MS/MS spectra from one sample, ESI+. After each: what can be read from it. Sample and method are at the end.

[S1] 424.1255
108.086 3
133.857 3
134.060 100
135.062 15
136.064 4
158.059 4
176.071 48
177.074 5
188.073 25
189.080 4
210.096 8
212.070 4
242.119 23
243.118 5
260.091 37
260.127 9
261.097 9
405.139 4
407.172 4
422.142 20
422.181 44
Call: Ion formula probably C19H22NO10+. Estimated probability 0.66. Retention 2.2 min.
Peaks: m/z 260.127 C15H18NO3+; m/z 260.091 C14H14NO4+; m/z 242.119 C15H16NO2+; m/z 210.096 C7H16NO6+; m/z 176.071 C10H10NO2+; m/z 134.060 C8H8NO+

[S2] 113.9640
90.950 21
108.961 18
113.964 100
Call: Reads as iron adduct ion (FeC2H4NO+). A better scan would help confirm this. Estimated probability 0.94. Retention 2.0 min.

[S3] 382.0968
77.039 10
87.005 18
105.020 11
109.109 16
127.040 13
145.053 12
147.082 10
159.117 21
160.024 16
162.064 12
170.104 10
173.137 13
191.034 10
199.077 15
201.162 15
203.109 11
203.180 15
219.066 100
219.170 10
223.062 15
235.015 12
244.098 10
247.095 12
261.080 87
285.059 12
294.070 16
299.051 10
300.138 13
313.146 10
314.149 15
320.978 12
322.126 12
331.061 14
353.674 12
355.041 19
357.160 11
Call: Ion formula probably C17H20NO7S+. A better scan would help confirm this. Estimated probability 0.75. Retention 2.1 min.
Peaks: m/z 322.126 C16H20NO6+ (loss of COS); m/z 285.059 C16H13O3S+ (loss of CH7NO4); m/z 261.080 C11H17O5S+; m/z 247.095 C14H15O4+; m/z 244.098 C14H14NO3+; m/z 223.062 C11H11O5+; m/z 219.066 C12H11O4+; m/z 199.077 C13H11O2+; m/z 191.034 C10H7O4+; m/z 160.024 C5H6NO5+; m/z 159.117 C12H15+; m/z 127.040 C6H7O3+; m/z 105.020 C3H5O4+; m/z 77.039 C6H5+

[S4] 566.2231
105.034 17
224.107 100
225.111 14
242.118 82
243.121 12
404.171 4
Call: Ion C27H36NO12+, likely [M+H]+ of C27H35NO12; structure open. Estimated probability 0.90. Retention 2.4 min.
Peaks: m/z 242.118 C15H16NO2+; m/z 224.107 C15H14NO+; m/z 105.034 C7H5O+

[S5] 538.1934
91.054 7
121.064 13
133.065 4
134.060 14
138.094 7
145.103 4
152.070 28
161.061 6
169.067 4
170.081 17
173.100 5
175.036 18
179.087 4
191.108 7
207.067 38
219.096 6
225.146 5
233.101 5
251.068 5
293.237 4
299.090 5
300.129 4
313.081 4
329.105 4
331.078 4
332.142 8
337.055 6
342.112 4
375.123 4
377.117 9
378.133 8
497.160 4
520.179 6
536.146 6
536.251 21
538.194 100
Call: Ion C25H32NO12+, likely [M+H]+ of C25H31NO12; structure open. A better scan would help confirm this. Estimated probability 0.92. Retention 2.0 min.
Ranked candidates for C25H31NO12 [M+H]+: COc1cc(C=CC(=O)OCC2OC(OCc3cnc(C)c(O)c3CO)C(O)C(O)C2O)cc(OC)c1O (in silico) 16%; something else 84%
Peaks: m/z 538.194 C25H32NO12+ (precursor); m/z 520.179 C25H30NO11+ (loss of H2O); m/z 378.133 C22H20NO5+; m/z 375.123 C23H19O5+; m/z 342.112 C22H16NO3+; m/z 337.055 C15H13O9+; m/z 329.105 C18H17O6+; m/z 300.129 C10H22NO9+; m/z 299.090 C17H15O5+; m/z 233.101 C10H17O6+; m/z 207.067 C11H11O4+; m/z 191.108 C12H15O2+; m/z 179.087 C14H11+; m/z 170.081 C8H12NO3+; m/z 161.061 C10H9O2+; m/z 152.070 C8H10NO2+; m/z 134.060 C8H8NO+; m/z 133.065 C9H9O+; m/z 121.064 C8H9O+; m/z 91.054 C7H7+

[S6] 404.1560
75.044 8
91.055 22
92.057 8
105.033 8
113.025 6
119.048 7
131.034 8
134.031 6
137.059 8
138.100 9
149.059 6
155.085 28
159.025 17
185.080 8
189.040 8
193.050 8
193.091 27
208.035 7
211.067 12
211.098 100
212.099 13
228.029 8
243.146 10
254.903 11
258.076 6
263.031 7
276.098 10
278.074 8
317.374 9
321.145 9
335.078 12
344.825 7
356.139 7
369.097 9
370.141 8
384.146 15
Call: Ion formula probably C17H26NO10+. Estimated probability 0.58. Retention 2.1 min.
Peaks: m/z 258.076 C14H12NO4+; m/z 211.098 C11H15O4+; m/z 193.050 C10H9O4+; m/z 189.040 C7H9O6+; m/z 185.080 C9H13O4+; m/z 155.085 C12H11+; m/z 149.059 C9H9O2+; m/z 137.059 C8H9O2+; m/z 131.034 C5H7O4+; m/z 119.048 C8H7O+; m/z 113.025 C5H5O3+; m/z 105.033 C7H5O+; m/z 91.055 C7H7+; m/z 75.044 C3H7O2+

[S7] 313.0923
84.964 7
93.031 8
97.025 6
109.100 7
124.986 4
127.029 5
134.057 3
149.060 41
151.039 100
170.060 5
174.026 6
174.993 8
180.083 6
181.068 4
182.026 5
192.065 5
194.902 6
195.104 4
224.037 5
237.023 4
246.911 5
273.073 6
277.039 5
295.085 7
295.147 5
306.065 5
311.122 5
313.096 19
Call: Ion C14H17O8+, likely [M+H]+ of C14H16O8; structure open. A better scan would help confirm this. Estimated probability 0.70. Retention 2.3 min.
Peaks: m/z 151.039 C8H7O3+; m/z 149.060 C9H9O2+; m/z 109.100 C8H13+

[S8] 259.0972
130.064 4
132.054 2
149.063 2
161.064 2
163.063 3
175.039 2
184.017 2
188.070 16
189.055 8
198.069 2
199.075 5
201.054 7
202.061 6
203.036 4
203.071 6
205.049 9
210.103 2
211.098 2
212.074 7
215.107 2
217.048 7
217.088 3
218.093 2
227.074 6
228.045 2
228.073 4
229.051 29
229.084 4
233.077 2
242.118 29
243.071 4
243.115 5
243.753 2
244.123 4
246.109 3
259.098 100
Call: Ion C15H15O4+, likely [M+H]+ of C15H14O4; structure open. Retention 2.1 min.

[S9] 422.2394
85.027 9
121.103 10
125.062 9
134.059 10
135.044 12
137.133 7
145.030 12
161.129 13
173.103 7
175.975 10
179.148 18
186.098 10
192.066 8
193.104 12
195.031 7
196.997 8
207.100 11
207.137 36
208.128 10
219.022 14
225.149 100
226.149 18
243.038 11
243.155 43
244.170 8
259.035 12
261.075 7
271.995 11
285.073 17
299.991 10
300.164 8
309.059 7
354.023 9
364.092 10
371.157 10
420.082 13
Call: The ion is C19H36NO9+. A better scan would help confirm this. Retention 2.3 min.

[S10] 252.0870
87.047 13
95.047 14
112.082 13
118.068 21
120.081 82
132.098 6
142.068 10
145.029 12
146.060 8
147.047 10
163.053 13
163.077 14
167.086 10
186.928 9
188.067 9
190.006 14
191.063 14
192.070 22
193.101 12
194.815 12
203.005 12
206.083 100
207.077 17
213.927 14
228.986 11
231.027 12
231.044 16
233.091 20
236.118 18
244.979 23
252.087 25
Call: Ion formula probably C12H14NO5+. Much of the strong signal is not assigned to this ion. Retention 2.0 min.

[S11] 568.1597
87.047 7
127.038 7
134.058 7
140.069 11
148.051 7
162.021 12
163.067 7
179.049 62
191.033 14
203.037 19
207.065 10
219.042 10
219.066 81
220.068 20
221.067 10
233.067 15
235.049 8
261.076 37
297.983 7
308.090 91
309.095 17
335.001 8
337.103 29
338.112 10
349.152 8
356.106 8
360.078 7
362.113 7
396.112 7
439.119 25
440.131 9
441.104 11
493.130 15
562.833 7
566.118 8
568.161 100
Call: Ion C24H30N3O11S+, likely [M+H]+ of C24H29N3O11S; structure open. Likely class: Carboxylic acids and derivatives. A better scan would help confirm this. Estimated probability 0.78. Retention 2.1 min.
Ranked candidates for C24H29N3O11S [M+H]+: COc1cc2oc(=O)ccc2cc1C(SCC(NC(=O)CCC(N)C(=O)O)C(=O)NCC(=O)O)C(O)C(C)=O 8%; CC1(C)Oc2cc(O)c3ccc(=O)oc3c2C(SCC(NC(=O)CCC(N)C(=O)O)C(=O)NCC(=O)O)C1O (in silico) 6%; something else 86%
Peaks: m/z 568.161 C24H30N3O11S+ (precursor); m/z 493.130 C22H25N2O9S+ (loss of C2H5NO2); m/z 441.104 C23H21O7S+; m/z 439.119 C19H23N2O8S+; m/z 396.112 C18H22NO7S+; m/z 349.152 C15H25O9+; m/z 338.112 C18H16N3O4+; m/z 233.067 C9H13O7+; m/z 221.067 C8H13O7+; m/z 219.066 C12H11O4+; m/z 219.042 C10H7N2O4+; m/z 207.065 C11H11O4+; m/z 203.037 C8H11O4S+; m/z 191.033 C10H7O4+; m/z 148.051 C7H6N3O+; m/z 140.069 C7H10NO2+; m/z 127.038 C6H7O3+

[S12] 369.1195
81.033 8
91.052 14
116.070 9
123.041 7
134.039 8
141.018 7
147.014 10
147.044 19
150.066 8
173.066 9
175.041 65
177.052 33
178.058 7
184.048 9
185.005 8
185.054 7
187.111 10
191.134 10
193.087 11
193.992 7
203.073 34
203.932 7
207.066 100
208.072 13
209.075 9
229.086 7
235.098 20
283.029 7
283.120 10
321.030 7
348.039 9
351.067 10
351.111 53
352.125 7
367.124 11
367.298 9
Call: Ion formula probably C17H21O9+. Estimated probability 0.60. Retention 2.1 min.
Peaks: m/z 351.111 C17H19O8+ (loss of H2O); m/z 283.120 C14H19O6+ (loss of C3H2O3); m/z 235.098 C13H15O4+; m/z 229.086 C14H13O3+; m/z 207.066 C11H11O4+; m/z 193.087 C11H13O3+; m/z 187.111 C13H15O+; m/z 147.044 C9H7O2+; m/z 141.018 C6H5O4+; m/z 81.033 C5H5O+

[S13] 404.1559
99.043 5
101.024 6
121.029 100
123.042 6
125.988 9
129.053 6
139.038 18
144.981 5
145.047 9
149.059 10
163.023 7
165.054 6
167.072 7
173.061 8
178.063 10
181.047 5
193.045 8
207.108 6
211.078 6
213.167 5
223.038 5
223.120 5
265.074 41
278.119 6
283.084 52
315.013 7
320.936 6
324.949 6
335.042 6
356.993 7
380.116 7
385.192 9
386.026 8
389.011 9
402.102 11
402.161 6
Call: Ion formula probably C17H26NO10+. A better scan would help confirm this. Estimated probability 0.69. Retention 2.2 min.
Peaks: m/z 173.061 C11H9O2+; m/z 167.072 C9H11O3+; m/z 165.054 C9H9O3+; m/z 163.023 C5H7O6+; m/z 149.059 C9H9O2+; m/z 139.038 C7H7O3+; m/z 121.029 C7H5O2+; m/z 101.024 C4H5O3+; m/z 99.043 C5H7O2+

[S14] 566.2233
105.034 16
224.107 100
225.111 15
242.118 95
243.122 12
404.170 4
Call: Ion C27H36NO12+, likely [M+H]+ of C27H35NO12; structure open. Estimated probability 0.90. Retention 2.4 min.
Peaks: m/z 242.118 C15H16NO2+; m/z 224.107 C15H14NO+; m/z 105.034 C7H5O+

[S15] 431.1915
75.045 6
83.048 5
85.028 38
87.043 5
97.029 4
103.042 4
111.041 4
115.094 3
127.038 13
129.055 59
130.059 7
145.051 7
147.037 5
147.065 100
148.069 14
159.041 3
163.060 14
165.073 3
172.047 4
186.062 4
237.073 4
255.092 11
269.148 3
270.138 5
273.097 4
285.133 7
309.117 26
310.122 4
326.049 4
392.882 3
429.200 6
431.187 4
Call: [M+H]+ of C20H30O10; probably 2-Phenylethyl D-rutinoside, CC1OC(OCC2OC(OCCc3ccccc3)C(O)C(O)C2O)C(O)C(O)C1O or a near isomer. Likely class: Organooxygen compounds. Estimated probability 0.70. Retention 2.1 min.
Ranked candidates for C20H30O10 [M+H]+: 2-Phenylethyl D-rutinoside, CC1OC(OCC2OC(OCCc3ccccc3)C(O)C(O)C2O)C(O)C(O)C1O 18%; something else 82%
Peaks: m/z 431.187 C20H31O10+ (precursor); m/z 309.117 C12H21O9+; m/z 285.133 C14H21O6+; m/z 163.060 C6H11O5+; m/z 147.065 C6H11O4+; m/z 145.051 C6H9O4+; m/z 129.055 C6H9O3+; m/z 127.038 C6H7O3+; m/z 97.029 C5H5O2+; m/z 87.043 C4H7O2+; m/z 85.028 C4H5O2+; m/z 83.048 C5H7O+; m/z 75.045 C3H7O2+

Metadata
Organism: Citrus sinensis
Acquired on: maXis 4G
Preparation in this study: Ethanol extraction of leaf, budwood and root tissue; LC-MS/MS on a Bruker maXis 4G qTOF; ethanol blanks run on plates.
Genotype: rootstock Swingle
Disease rating: 2.5
Extract: ethanol
Strain: Valencia scion
Setting: orchard grove
Material: Roots
Title: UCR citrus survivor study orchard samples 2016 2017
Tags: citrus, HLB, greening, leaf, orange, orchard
